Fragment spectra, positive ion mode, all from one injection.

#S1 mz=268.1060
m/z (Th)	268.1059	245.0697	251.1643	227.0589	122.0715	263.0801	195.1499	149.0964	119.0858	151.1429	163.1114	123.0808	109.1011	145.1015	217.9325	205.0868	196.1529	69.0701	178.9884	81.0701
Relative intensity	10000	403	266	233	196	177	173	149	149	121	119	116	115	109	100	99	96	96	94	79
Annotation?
Ion formula C13H15N3NaO2+; adduct and structure open. This ion alone may not settle the call. It comes off at 182 s.

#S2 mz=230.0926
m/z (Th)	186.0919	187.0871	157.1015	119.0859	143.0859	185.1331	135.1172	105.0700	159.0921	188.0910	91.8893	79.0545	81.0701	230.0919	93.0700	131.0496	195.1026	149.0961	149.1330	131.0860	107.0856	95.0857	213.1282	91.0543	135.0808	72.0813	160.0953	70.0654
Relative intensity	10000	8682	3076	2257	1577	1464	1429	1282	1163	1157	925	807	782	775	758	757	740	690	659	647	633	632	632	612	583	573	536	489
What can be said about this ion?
Ion formula probably C12H12N3O2+. It comes off at 169 s.

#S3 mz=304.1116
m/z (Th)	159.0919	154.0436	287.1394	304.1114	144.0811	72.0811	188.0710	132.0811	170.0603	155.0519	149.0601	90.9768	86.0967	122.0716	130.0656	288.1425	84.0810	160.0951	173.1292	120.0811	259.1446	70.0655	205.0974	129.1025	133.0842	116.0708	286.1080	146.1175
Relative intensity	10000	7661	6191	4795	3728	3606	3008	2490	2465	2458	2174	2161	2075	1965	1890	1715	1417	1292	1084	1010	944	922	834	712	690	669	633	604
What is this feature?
Fragments with one fitting formula: 159.0919 C10H11N2+, 144.0811 C10H10N+, 132.0811 C9H10N+, 130.0656 C9H8N+, 122.0716 C6H8N3+, 120.0811 C8H10N+, 116.0708 C5H10NO2+, 86.0967 C5H12N+, 84.0810 C5H10N+, 72.0811 C4H10N+, 70.0655 C4H8N+. Possible markers: 159.0919 (tryptophan immonium), 130.0656 (indole methylene), 86.0967 (leucine or isoleucine immonium). No formula scored well. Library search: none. It comes off at 138 s.

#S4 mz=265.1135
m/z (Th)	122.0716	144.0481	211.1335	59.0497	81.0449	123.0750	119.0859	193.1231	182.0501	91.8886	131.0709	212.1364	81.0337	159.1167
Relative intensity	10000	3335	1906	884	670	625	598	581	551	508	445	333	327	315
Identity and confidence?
Fragments with one fitting formula: 122.0716 C6H8N3+, 81.0449 C4H5N2+, 59.0497 C3H7O+. No formula scored well. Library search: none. It comes off at 167 s.

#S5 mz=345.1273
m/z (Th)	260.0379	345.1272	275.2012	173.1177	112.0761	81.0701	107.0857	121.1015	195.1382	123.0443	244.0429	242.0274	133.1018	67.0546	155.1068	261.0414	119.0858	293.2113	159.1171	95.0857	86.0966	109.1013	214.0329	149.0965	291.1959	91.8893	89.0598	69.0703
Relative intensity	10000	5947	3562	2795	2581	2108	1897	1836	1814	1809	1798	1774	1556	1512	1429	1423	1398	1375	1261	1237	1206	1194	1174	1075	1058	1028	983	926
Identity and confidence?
Fragments with one fitting formula: 159.1171 C12H15+, 149.0965 C10H13O+, 133.1018 C10H13+, 123.0443 C7H7O2+, 121.1015 C9H13+, 119.0858 C9H11+, 112.0761 C6H10NO+, 109.1013 C8H13+, 107.0857 C8H11+, 95.0857 C7H11+, 89.0598 C4H9O2+, 86.0966 C5H12N+, 81.0701 C6H9+, 69.0703 C5H9+, 67.0546 C5H7+. No formula scored well. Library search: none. It comes off at 222 s.

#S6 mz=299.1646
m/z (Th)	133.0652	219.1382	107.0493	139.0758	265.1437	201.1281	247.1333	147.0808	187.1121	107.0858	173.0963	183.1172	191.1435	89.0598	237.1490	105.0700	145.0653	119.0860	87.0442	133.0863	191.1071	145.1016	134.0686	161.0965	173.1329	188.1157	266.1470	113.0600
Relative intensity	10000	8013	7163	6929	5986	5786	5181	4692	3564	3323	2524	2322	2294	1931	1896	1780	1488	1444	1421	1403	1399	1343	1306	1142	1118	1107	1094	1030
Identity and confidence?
C19H23O3+; most likely C19H22O3 as [M+H]+. No structure assigned. Estimated probability 0.82. It comes off at 214 s.
Chance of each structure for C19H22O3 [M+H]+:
  1,7-bis(4-hydroxyphenyl)-(6E)-6-hepten-3-ol, Oc1ccc(C=CCCC(O)CCc2ccc(O)cc2)cc1, p=43%
  5-Hydroxy-7-(4-hydroxyphenyl)-1-phenylheptan-3-one, O=C(CCc1ccccc1)CC(O)CCc1ccc(O)cc1, p=5%
  Oc1ccc(CCC2CCCC(c3ccc(O)cc3)O2)cc1, p=5%
  other, p=47%
Peaks:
  247.1333 = C15H19O3+ (C4H4 lost)
  219.1382 = C14H19O2+ (C5H4O lost)
  201.1281 = C14H17O+ (C5H6O2 lost)
  191.1435 = C13H19O+
  191.1071 = C12H15O2+
  187.1121 = C13H15O+
  183.1172 = C14H15+
  173.1329 = C13H17+
  173.0963 = C12H13O+
  161.0965 = C11H13O+
  147.0808 = C10H11O+
  145.1016 = C11H13+
  145.0653 = C10H9O+
  139.0758 = C8H11O2+
  133.0652 = C9H9O+
  119.0860 = C9H11+
  113.0600 = C6H9O2+
  107.0858 = C8H11+
  107.0493 = C7H7O+
  105.0700 = C8H9+
  87.0442 = C4H7O2+

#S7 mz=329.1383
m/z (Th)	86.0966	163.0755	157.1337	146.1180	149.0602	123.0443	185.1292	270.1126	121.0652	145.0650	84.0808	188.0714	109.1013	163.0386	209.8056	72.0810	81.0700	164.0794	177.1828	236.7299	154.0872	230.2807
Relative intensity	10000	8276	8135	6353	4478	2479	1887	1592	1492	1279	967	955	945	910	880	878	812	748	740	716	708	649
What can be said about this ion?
Fragments with one fitting formula: 157.1337 C8H17N2O+, 146.1180 C7H16NO2+, 123.0443 C7H7O2+, 121.0652 C8H9O+, 109.1013 C8H13+, 86.0966 C5H12N+, 84.0808 C5H10N+, 81.0700 C6H9+, 72.0810 C4H10N+. Possible markers: 86.0966 (leucine or isoleucine immonium). Formula candidates: C11H25N2O7S+ 0.08. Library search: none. It comes off at 179 s.

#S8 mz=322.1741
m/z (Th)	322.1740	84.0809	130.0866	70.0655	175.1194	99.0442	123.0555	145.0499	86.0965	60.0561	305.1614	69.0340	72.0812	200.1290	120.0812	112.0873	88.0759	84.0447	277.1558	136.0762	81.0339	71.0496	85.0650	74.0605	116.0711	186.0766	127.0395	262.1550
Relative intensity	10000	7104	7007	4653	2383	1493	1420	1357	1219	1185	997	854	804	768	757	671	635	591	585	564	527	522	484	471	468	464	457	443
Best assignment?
Ion formula probably C14H25N3NaO4+. This spectrum alone may not be enough to confirm it. Estimated probability 0.64. It comes off at 27 s.
Chance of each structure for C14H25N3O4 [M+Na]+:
  Leu-Ala-Pro, CC(C)CC(N)C(=O)NC(C)C(=O)N1CCCC1C(=O)O, p=12%
  Ile-Ala-Pro, CCC(C)C(N)C(=O)NC(C)C(=O)N1CCCC1C(=O)O, p=5%
  other, p=83%
Peaks:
  322.1740 = C14H25N3NaO4+ (precursor)
  262.1550 = C14H20N3O2+ (H5NaO2 lost)
  200.1290 = C10H18NO3+
  186.0766 = C8H12NO4+
  145.0499 = C6H9O4+
  136.0762 = C8H10NO+
  130.0866 = C6H12NO2+
  127.0395 = C6H7O3+
  123.0555 = C6H7N2O+
  120.0812 = C8H10N+
  116.0711 = C5H10NO2+
  112.0873 = C5H10N3+
  99.0442 = C5H7O2+
  88.0759 = C4H10NO+
  86.0965 = C5H12N+
  85.0650 = C5H9O+
  84.0809 = C5H10N+
  84.0447 = C4H6NO+
  81.0339 = C5H5O+
  74.0605 = C3H8NO+
  72.0812 = C4H10N+
  71.0496 = C4H7O+
  70.0655 = C4H8N+
  69.0340 = C4H5O+

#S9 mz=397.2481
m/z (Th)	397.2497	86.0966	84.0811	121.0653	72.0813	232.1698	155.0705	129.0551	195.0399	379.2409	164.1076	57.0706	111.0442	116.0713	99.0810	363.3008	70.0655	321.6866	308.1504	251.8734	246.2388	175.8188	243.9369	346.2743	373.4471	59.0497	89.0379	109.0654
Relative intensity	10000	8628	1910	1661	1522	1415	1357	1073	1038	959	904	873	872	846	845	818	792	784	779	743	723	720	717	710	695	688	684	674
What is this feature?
Formula candidates: C24H33N2O3+ 0.71. If right, neutral C24H32N2O3, [M+H]+. If C24H33N2O3+: peaks explained: 232.1698 C15H22NO+, 164.1076 C10H14NO+, 155.0705 C8H11O3+, 129.0551 C6H9O3+, 121.0653 C8H9O+, 116.0713 C5H10NO2+, 111.0442 C6H7O2+, 109.0654 C7H9O+, 99.0810 C6H11O+, 89.0379 C7H5+, 86.0966 C5H12N+, 84.0811 C5H10N+, 72.0813 C4H10N+, 70.0655 C4H8N+, 59.0497 C3H7O+, 57.0706 C4H9+. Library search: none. It comes off at 204 s.

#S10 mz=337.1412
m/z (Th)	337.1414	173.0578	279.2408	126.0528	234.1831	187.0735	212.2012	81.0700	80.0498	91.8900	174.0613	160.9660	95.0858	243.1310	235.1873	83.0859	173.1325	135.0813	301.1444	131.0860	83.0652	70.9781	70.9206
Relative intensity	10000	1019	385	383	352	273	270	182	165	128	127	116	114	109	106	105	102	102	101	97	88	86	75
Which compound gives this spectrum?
Ion formula probably C19H22NaO4+. This scan alone may not settle the call. It comes off at 223 s.

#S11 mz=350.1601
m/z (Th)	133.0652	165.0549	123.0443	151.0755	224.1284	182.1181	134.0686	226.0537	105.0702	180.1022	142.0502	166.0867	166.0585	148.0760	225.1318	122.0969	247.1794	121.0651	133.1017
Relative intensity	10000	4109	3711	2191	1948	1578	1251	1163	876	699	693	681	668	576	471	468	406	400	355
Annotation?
C18H24NO6+; most likely C18H20O6 as [M+NH4]+. No structure assigned. Estimated probability 0.81. It comes off at 201 s.
Chance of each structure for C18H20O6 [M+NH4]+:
  O=C(CCc1ccc(O)c(O)c1)OCCC(O)c1ccc(O)cc1 (in silico), p=8%
  O=C(CCc1ccc(O)c(O)c1)OCCCc1ccc(O)c(O)c1 (in silico), p=3%
  other, p=89%
Peaks:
  224.1284 = C12H18NO3+
  182.1181 = C10H16NO2+
  180.1022 = C10H14NO2+
  166.0867 = C9H12NO2+
  165.0549 = C9H9O3+
  151.0755 = C9H11O2+
  133.0652 = C9H9O+
  123.0443 = C7H7O2+
  121.0651 = C8H9O+
  105.0702 = C8H9+

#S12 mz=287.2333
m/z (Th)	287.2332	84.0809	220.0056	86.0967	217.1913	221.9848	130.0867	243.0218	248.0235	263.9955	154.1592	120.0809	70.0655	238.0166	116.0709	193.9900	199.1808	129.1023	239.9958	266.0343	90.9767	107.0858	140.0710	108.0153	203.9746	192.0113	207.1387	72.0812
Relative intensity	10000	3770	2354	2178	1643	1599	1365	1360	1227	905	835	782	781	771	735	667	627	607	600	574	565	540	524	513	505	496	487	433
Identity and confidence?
Fragments with one fitting formula: 154.1592 C10H20N+, 130.0867 C6H12NO2+, 129.1023 C6H13N2O+, 116.0709 C5H10NO2+, 107.0858 C8H11+, 86.0967 C5H12N+, 84.0809 C5H10N+, 72.0812 C4H10N+, 70.0655 C4H8N+. Possible markers: 86.0967 (leucine or isoleucine immonium), 84.0809 (lysine or pipecolate immonium), 70.0655 (proline immonium). No formula scored well. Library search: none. It comes off at 145 s.

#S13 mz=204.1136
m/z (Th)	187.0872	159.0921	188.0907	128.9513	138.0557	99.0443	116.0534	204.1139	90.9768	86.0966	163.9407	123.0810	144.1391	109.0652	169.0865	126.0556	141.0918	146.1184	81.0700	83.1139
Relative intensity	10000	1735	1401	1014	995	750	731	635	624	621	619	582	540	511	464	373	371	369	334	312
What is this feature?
C11H14N3O+; most likely C11H13N3O as [M+H]+. No structure assigned. Estimated probability 0.88. It comes off at 114 s.
Chance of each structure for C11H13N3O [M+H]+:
  5-Carboxamidotryptamine, NCCc1c[nH]c2ccc(C(N)=O)cc12, p=8%
  tryptophanamide, NC(=O)C(N)Cc1c[nH]c2ccccc12, p=6%
  other, p=86%
Peaks:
  204.1139 = C11H14N3O+ (precursor)
  187.0872 = C11H11N2O+ (NH3 lost)
  159.0921 = C10H11N2+ (CH3NO lost)
  123.0810 = C8H11O+ (C3H3N3 lost)
  109.0652 = C7H9O+ (C4H5N3 lost)

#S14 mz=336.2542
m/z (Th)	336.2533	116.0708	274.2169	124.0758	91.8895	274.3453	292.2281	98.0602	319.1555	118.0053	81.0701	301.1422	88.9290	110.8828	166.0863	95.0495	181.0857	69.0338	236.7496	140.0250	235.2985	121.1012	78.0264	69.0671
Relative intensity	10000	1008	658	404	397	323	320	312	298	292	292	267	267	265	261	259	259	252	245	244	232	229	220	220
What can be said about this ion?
Ion formula probably C20H34NO3+. Estimated probability 0.54. It comes off at 209 s.
Peaks:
  336.2533 = C20H34NO3+ (precursor)
  292.2281 = C18H30NO2+ (C2H4O lost)
  274.2169 = C18H28NO+ (C2H6O2 lost)
  181.0857 = C10H13O3+
  166.0863 = C9H12NO2+
  124.0758 = C7H10NO+
  121.1012 = C9H13+
  116.0708 = C5H10NO2+
  98.0602 = C5H8NO+
  95.0495 = C6H7O+
  81.0701 = C6H9+
  69.0338 = C4H5O+

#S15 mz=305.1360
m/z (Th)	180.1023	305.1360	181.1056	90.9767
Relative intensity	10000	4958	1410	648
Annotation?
Ion formula probably C15H22NaO5+. This scan alone may not settle the call. Some main peaks are unassigned, so the spectrum may be mixed. It comes off at 215 s.

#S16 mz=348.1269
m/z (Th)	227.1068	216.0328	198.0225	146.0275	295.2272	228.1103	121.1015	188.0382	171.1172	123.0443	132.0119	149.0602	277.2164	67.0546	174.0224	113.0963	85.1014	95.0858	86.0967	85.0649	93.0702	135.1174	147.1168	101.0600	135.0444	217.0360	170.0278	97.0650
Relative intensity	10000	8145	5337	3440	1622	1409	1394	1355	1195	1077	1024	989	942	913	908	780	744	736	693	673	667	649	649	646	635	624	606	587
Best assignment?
Ion formula probably C18H22NO4S+. Estimated probability 0.63. It comes off at 216 s.
Peaks:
  227.1068 = C15H15O2+
  216.0328 = C8H10NO4S+
  198.0225 = C8H8NO3S+
  188.0382 = C7H10NO3S+
  174.0224 = C6H8NO3S+
  171.1172 = C13H15+
  170.0278 = C7H8NO2S+
  149.0602 = C9H9O2+
  147.1168 = C11H15+
  146.0275 = C5H8NO2S+
  135.1174 = C10H15+
  135.0444 = C8H7O2+
  132.0119 = C4H6NO2S+
  123.0443 = C7H7O2+
  121.1015 = C9H13+
  113.0963 = C7H13O+
  101.0600 = C5H9O2+
  97.0650 = C6H9O+
  95.0858 = C7H11+
  93.0702 = C7H9+
  86.0967 = C5H12N+
  85.1014 = C6H13+
  85.0649 = C5H9O+
  67.0546 = C5H7+

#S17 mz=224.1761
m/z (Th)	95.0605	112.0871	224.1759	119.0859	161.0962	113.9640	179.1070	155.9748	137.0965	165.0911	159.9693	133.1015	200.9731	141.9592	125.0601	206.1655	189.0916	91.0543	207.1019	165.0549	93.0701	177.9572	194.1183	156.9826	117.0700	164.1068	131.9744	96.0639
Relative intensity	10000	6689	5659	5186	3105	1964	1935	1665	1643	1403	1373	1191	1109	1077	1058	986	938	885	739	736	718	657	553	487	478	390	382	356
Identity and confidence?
Tentatively N-[2-(1H-imidazol-5-yl)ethyl]heptanamide, CCCCCCC(=O)NCCc1cnc[nH]1 or a related isomer (C12H21N3O, [M+H]+). Estimated probability 0.66. It comes off at 157 s.
Peaks:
  224.1759 = C12H22N3O+ (precursor)
  206.1655 = C12H20N3+ (H2O lost)
  137.0965 = C9H13O+ (C3H9N3 lost)
  133.1015 = C10H13+ (C2H9N3O lost)
  119.0859 = C9H11+
  117.0700 = C9H9+
  112.0871 = C5H10N3+
  95.0605 = C5H7N2+
  93.0701 = C7H9+
  91.0543 = C7H7+

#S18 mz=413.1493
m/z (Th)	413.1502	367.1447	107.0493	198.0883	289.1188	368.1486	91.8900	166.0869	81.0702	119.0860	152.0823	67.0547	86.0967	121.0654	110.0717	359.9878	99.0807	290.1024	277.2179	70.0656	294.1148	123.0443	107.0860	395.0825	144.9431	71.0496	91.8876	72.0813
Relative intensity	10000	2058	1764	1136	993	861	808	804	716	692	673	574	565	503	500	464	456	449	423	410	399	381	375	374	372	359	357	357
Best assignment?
Precursor loses CH2O2 to 367.1447. Fragments with one fitting formula: 166.0869 C9H12NO2+, 152.0823 C7H10N3O+, 123.0443 C7H7O2+, 121.0654 C8H9O+, 119.0860 C9H11+, 110.0717 C5H8N3+, 107.0860 C8H11+, 107.0493 C7H7O+, 99.0807 C6H11O+, 86.0967 C5H12N+, 81.0702 C6H9+, 72.0813 C4H10N+, 71.0496 C4H7O+, 70.0656 C4H8N+, 67.0547 C5H7+. Possible markers: 110.0717 (histidine immonium), 86.0967 (leucine or isoleucine immonium), 70.0656 (proline immonium). Formula candidates: C17H25N4O6S+ 0.41. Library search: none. It comes off at 202 s.

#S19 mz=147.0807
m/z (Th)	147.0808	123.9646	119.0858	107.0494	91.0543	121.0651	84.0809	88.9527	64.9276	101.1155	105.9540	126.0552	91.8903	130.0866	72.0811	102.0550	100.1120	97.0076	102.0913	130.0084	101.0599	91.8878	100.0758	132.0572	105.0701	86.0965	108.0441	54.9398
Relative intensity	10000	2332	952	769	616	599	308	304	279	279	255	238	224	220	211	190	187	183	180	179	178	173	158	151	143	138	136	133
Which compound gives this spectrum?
Precursor loses CO to 119.0858. Fragments with one fitting formula: 121.0651 C8H9O+, 119.0858 C9H11+, 107.0494 C7H7O+, 105.0701 C8H9+, 100.1120 C6H14N+, 91.0543 C7H7+, 86.0965 C5H12N+, 84.0809 C5H10N+, 72.0811 C4H10N+. Possible markers: 91.0543 (benzyl or tropylium). No formula scored well. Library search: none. It comes off at 223 s.

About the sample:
Source: Homo sapiens
Acquired on: Q Exactive
Study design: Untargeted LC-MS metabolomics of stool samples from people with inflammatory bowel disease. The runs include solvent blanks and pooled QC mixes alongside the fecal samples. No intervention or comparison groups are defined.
Preparation in this study: Fecal samples analysed by untargeted LC-MS on a Q Exactive.
This injection: material: feces; clinical group: inflammatory bowel disease
Title: IBD Stool Samples Metabolomics
Repository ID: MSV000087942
